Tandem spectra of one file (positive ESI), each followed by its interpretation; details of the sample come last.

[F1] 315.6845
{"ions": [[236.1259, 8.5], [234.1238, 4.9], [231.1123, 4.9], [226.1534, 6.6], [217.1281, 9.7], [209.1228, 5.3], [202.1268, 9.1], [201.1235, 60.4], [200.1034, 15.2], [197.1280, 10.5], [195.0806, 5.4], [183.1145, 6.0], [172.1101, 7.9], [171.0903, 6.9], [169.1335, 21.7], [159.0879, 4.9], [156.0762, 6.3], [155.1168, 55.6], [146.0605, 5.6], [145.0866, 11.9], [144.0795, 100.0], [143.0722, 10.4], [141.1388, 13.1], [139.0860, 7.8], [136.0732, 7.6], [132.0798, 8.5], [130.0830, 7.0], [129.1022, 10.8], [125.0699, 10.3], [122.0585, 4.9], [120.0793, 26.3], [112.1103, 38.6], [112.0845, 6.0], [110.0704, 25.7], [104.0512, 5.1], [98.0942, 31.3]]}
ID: Fragments with one fitting formula: 112.1103 C7H14N+, 98.0942 C6H12N+. Retention time: 253 s.

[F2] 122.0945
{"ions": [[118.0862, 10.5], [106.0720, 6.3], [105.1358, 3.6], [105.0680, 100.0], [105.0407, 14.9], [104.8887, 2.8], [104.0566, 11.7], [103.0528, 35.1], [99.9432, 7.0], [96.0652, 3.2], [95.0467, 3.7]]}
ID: The ion is C8H12N+. A better scan would help confirm this. Retention time: 289 s.
Fragment ions: m/z 105.0680 C8H9+ (loss of NH3)

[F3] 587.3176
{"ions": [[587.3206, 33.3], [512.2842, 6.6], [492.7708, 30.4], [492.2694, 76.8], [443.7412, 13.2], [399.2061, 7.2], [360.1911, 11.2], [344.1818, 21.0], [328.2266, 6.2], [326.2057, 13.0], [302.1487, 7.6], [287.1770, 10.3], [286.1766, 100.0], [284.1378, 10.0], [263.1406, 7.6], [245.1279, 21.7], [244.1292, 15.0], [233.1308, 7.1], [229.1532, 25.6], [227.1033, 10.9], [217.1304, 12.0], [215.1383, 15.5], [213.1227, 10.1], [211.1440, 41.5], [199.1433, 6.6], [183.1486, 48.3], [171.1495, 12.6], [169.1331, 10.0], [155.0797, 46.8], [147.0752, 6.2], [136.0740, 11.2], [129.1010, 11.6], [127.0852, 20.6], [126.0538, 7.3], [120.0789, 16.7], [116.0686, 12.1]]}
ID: Ion C29H43N6O7+, likely [M+H]+ of C29H42N6O7; structure open. A better scan would help confirm this. Retention time: 315 s.
Structure candidates for C29H42N6O7 [M+H]+, most likely first: CC(C)CC(NC(=O)C1CCCN1C(=O)C(Cc1ccccc1)NC(=O)C1CCCN1C(=O)CN)C(=O)NCC(=O)O (in silico) (10%); CCC(C)C(NC(=O)C1CCCN1C(=O)C(Cc1ccccc1)NC(=O)C1CCCN1C(=O)CN)C(=O)NCC(=O)O (in silico) (5%); none of these (85%)
Fragment ions: m/z 116.0686 C5H10NO2+; m/z 120.0789 C8H10N+; m/z 126.0538 C6H8NO2+; m/z 127.0852 C6H11N2O+; m/z 129.1010 C6H13N2O+; m/z 136.0740 C8H10NO+; m/z 147.0752 C5H11N2O3+; m/z 155.0797 C7H11N2O2+; m/z 169.1331 C9H17N2O+; m/z 171.1495 C9H19N2O+; m/z 183.1486 C10H19N2O+; m/z 199.1433 C10H19N2O2+; m/z 213.1227 C10H17N2O3+; m/z 215.1383 C10H19N2O3+; m/z 217.1304 C13H17N2O+; m/z 229.1532 C11H21N2O3+; m/z 263.1406 C19H19O+; m/z 328.2266 C21H30NO2+; m/z 492.2694 C25H38N3O7+ (loss of C4H5N3); m/z 512.2842 C27H38N5O5+ (loss of C2H5NO2)

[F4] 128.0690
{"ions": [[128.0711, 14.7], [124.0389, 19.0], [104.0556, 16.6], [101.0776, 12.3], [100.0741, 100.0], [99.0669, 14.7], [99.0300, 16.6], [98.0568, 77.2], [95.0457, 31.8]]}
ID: Best ion formula, uncertain: C6H10NO2+. A better scan would help confirm this. Retention time: 328 s.

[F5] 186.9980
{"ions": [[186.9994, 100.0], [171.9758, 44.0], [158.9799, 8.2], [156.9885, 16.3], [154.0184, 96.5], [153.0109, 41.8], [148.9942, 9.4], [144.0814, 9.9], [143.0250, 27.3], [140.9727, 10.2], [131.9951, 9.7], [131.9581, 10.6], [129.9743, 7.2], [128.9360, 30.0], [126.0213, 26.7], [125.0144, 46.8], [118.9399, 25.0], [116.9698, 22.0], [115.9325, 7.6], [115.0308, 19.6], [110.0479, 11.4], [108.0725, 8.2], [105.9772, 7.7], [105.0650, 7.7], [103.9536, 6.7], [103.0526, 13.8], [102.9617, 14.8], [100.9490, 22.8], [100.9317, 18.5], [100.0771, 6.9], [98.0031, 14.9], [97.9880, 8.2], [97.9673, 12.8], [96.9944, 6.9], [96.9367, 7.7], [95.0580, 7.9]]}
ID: Ion C6H7N2OS2+, likely [M+H]+ of C6H6N2OS2; structure open. Retention time: 351 s.
Fragment ions: m/z 95.0580 C5H7N2+ (loss of COS2); m/z 97.9673 C3NOS+ (loss of C3H7NS); m/z 100.9490 C3HS2+ (loss of C3H6N2O); m/z 105.9772 C2H4NS2+ (loss of C4H3NO); m/z 115.0308 C4H7N2S+ (loss of C2OS); m/z 125.0144 C5H5N2S+ (loss of CH2OS); m/z 143.0250 C5H7N2OS+ (loss of CS); m/z 153.0109 C6H5N2OS+ (loss of H2S); m/z 156.9885 C5H5N2S2+ (loss of CH2O); m/z 186.9994 C6H7N2OS2+ (precursor)

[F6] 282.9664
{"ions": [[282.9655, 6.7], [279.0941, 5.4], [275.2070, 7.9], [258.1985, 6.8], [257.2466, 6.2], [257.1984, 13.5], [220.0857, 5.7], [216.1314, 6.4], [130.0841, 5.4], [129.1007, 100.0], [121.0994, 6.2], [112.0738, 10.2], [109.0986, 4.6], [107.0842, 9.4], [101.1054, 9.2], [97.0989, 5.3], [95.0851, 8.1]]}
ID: No annotation. Retention time: 370 s.

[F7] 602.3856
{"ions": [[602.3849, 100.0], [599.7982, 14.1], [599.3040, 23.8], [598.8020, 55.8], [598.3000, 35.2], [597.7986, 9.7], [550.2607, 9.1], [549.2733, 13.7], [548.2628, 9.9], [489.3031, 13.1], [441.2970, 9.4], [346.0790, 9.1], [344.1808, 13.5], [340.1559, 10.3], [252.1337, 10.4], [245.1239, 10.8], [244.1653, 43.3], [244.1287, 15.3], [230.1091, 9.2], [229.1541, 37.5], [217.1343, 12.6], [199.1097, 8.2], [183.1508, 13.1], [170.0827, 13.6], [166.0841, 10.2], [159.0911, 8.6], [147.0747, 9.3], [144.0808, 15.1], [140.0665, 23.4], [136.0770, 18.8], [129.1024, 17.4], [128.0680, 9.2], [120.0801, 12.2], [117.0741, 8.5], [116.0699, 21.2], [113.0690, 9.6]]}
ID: Fragments with one fitting formula: 120.0801 C8H10N+, 116.0699 C5H10NO2+. Retention time: 405 s.

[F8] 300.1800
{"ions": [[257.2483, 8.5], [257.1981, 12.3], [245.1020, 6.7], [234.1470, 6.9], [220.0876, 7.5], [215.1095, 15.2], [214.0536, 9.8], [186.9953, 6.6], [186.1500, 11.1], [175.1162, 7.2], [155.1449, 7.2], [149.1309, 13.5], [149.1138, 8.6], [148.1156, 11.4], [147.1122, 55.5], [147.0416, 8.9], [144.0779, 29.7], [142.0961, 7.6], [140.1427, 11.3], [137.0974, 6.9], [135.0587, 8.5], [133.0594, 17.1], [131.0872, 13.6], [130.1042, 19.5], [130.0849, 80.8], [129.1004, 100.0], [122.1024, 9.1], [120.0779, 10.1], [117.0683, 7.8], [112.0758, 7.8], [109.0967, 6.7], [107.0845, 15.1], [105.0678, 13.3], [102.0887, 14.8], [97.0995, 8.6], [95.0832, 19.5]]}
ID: Best ion formula, uncertain: C15H26NO5+. This ion alone may not settle the call. Retention time: 408 s.

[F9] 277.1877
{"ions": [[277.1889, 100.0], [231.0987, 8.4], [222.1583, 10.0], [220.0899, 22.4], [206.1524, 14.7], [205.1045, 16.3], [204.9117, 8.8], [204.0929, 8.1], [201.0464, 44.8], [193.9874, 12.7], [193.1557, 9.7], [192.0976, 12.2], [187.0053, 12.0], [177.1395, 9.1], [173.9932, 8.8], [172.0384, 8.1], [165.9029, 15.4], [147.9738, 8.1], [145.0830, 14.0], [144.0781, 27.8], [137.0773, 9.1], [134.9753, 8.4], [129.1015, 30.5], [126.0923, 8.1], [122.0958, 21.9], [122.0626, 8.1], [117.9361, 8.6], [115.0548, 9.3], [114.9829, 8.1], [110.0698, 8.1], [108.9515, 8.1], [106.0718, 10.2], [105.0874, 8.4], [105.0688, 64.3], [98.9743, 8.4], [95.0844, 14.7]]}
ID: Fragments with one fitting formula: 122.0958 C8H12N+. Retention time: 431 s.

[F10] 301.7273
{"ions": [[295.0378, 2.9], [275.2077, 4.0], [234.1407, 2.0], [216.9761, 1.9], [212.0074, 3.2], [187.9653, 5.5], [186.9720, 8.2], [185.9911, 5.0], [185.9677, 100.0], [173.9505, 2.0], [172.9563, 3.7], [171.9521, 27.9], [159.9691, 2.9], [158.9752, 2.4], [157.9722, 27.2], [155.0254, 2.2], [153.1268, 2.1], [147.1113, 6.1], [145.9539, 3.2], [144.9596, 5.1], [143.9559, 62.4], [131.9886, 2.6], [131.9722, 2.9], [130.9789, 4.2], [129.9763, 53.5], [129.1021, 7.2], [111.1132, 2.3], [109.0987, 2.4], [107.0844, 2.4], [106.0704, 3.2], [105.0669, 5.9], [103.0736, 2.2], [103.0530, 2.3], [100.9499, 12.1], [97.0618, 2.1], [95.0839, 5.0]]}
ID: Reads as inorganic or metal-containing ion. Retention time: 453 s.

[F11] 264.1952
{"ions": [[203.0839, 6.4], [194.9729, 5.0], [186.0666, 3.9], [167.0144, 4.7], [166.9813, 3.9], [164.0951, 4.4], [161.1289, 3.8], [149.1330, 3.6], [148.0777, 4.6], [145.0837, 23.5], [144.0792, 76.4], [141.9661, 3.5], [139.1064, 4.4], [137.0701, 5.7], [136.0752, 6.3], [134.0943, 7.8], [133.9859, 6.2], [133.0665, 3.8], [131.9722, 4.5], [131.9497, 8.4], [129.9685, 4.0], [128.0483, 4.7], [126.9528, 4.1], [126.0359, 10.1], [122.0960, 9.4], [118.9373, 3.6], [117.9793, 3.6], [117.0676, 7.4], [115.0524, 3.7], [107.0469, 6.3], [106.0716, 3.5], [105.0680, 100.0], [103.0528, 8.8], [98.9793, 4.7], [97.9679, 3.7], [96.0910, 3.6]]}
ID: Ion C16H26NO2+, likely [M+H]+ of C16H25NO2; structure open. Retention time: 467 s.
Structure candidates for C16H25NO2 [M+H]+, most likely first: CCCCCC(O)CC(=O)NCCc1ccccc1 (in silico) (11%); none of these (89%)
Fragment ions: m/z 103.0528 C8H7+; m/z 105.0680 C8H9+; m/z 107.0469 C7H7O+; m/z 117.0676 C9H9+; m/z 122.0960 C8H12N+; m/z 128.0483 C9H6N+; m/z 134.0943 C9H12N+; m/z 136.0752 C8H10NO+; m/z 144.0792 C10H10N+

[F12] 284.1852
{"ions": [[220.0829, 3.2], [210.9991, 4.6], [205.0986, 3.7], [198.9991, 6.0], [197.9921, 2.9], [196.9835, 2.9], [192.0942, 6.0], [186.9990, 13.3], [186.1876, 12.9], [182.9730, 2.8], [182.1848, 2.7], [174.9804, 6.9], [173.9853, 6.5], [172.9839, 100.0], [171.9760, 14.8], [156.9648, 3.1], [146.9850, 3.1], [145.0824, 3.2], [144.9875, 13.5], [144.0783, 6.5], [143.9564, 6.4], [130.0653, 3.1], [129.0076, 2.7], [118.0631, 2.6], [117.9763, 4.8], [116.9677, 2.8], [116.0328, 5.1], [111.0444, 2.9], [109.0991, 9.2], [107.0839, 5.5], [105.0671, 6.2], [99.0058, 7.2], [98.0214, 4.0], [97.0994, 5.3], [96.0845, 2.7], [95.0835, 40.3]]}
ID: Best ion formula, uncertain: C15H26NO4+. A better scan would help confirm this. Much of the strong signal is not assigned to this ion. Retention time: 469 s.

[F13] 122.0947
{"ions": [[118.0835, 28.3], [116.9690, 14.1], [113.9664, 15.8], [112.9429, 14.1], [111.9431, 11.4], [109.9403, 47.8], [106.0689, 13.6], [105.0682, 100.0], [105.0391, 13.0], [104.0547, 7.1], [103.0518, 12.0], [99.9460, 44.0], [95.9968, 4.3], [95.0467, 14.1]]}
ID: Best ion formula, uncertain: C8H12N+. This spectrum alone may not be enough to confirm it. Much of the strong signal is not assigned to this ion. Retention time: 507 s.

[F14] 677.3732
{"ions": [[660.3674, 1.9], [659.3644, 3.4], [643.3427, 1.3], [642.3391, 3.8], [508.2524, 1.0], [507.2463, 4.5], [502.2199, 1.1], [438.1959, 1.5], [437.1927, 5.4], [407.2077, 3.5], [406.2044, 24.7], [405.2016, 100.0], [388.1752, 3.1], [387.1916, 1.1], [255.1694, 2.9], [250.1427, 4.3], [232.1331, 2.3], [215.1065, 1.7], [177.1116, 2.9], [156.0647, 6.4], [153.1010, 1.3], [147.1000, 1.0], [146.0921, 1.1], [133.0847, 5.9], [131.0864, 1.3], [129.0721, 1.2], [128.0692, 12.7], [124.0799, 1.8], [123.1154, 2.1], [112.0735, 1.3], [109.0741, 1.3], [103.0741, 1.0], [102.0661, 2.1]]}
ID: Ranked ion formulas (unconfirmed): C34H53N4O10+, score 0.10; C39H53N2O8+, score 0.09. Retention time: 524 s.

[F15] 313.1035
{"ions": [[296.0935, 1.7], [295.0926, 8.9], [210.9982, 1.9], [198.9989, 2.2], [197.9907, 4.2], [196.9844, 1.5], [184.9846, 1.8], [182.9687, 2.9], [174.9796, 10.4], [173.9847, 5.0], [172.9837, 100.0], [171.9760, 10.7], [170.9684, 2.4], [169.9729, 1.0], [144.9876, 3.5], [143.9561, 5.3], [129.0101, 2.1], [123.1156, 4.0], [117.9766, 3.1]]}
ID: Best ion formula, uncertain: C14H21N2O2S2+. A better scan would help confirm this. Retention time: 539 s.
Structure candidates for C14H20N2O2S2 [M+H]+, most likely first: CCCCCCCC(=O)Nc1c2sscc-2n(C)c1=O (in silico) (10%); none of these (90%)
Fragment ions: m/z 123.1156 C9H15+; m/z 143.9561 C4H2NOS2+; m/z 172.9837 C5H5N2OS2+; m/z 295.0926 C14H19N2OS2+ (loss of H2O)

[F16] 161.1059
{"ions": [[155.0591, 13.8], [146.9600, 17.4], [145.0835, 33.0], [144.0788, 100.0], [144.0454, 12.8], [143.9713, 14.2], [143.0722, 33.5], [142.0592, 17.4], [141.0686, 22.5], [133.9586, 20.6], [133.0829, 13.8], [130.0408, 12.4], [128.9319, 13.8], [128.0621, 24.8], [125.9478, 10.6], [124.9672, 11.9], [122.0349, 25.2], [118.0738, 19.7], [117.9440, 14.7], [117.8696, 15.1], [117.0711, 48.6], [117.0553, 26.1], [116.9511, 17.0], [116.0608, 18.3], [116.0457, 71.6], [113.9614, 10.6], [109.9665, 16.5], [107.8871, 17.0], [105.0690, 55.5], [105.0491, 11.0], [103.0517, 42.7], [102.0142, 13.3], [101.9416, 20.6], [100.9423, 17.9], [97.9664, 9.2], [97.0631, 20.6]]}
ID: Best ion formula, uncertain: C10H13N2+. Much of the strong signal is not assigned to this ion. Retention time: 573 s.

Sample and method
Organism or sample type: Xenorhabdus
Acquired on: impact
Preparation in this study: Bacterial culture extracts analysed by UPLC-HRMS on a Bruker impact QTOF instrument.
Study design: UPLC-HRMS screen of 30 entomopathogenic bacterial strains of the genera Xenorhabdus and Photorhabdus. Culture extracts of each strain were measured alongside blanks and medium controls to compare their metabolite profiles.
Title: Xenorhabdus Photorhabdus GoetheUni
Keywords: Xenorhabdus, Photorhabus
